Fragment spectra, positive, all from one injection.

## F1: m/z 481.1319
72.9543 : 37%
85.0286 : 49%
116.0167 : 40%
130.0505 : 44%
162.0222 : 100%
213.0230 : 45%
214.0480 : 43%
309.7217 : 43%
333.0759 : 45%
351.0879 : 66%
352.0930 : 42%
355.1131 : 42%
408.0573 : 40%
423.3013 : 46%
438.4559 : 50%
Ion C17H26N3O11S+, likely [M+H]+ of C17H25N3O11S; structure open. Likely class: Carboxylic acids and derivatives. What was isolated is the M+1 isotope of that ion. Confidence 0.87. Observed at 4.2 min. Energy setting: 35.

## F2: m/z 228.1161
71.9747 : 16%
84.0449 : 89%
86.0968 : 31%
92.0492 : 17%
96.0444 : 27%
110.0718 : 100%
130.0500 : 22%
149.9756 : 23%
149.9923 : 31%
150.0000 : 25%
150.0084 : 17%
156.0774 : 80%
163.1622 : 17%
Small ions: 110.0718 C5H8N3+, 96.0444 C5H6NO+, 86.0968 C5H12N+, 84.0449 C4H6NO+. Observed at 4.1 min. Energy setting: 35.

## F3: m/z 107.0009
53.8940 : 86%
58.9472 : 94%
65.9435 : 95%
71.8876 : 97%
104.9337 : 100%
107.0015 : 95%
Likely inorganic or metal-containing ion. Confidence 0.65. The spectrum may be mixed. Observed at 0.6 min. Energy setting: 35.

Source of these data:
Species: Vibrio cholerae
Mass spectrometer: Thermo Fusion Orbitrap
Method: rp pos
Strain: N16961 background
Material: bacterial cells
Sample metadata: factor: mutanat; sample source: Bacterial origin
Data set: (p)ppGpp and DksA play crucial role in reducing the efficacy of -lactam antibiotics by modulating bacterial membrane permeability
